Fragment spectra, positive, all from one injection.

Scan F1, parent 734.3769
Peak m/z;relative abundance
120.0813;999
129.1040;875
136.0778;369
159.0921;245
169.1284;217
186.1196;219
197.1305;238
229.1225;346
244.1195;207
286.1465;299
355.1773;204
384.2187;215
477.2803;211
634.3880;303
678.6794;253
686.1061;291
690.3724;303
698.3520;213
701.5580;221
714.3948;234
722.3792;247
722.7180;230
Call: Losses from the precursor: 2 H2O to 698.3520. Fragments with one fitting formula: 129.1040 C6H13N2O+. No formula scored well. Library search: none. tR 238 s.

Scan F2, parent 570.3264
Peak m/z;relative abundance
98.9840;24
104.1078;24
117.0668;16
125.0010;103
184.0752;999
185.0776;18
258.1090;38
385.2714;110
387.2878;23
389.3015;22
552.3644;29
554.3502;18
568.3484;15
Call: Tentative formulas, best first: C27H49NNaO10+ (score 0.22, explains 86%). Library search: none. tR 336 s.

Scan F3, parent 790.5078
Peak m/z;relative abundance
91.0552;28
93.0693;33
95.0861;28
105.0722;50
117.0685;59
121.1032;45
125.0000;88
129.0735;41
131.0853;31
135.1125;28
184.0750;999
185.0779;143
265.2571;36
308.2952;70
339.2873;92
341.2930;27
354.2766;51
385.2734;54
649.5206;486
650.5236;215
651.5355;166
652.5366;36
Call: Fragment formulas: 651.5355 C43H71O4+, 649.5206 C43H69O4+. Ion formula probably C44H73NO9P+. tR 489 s.

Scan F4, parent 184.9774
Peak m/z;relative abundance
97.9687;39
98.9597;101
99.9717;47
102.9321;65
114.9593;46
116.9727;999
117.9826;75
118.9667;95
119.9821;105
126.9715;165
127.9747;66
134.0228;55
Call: Tentative formulas, best first: C3H7O5P2+ (score 0.22, explains 58%). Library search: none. tR 586 s.

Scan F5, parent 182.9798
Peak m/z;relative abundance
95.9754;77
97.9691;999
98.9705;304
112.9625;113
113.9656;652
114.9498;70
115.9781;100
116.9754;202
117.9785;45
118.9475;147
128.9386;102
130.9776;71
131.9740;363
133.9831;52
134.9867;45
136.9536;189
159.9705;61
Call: Likely inorganic or metal-containing ion. tR 641 s.

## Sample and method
Organism or sample type: Mus musculus
MS platform: micrOTOF-Q II
Preparation in this study: Heart tissue extracted into aqueous and organic phases; analysed by LC-MS on a micrOTOF-Q II.
Extract: aqueous
Treatment: infected with Trypanosoma cruzi
Strain: C3H/HeJ
Material: heart tissue
Study: Determinants of Chagas disease progression
Accession: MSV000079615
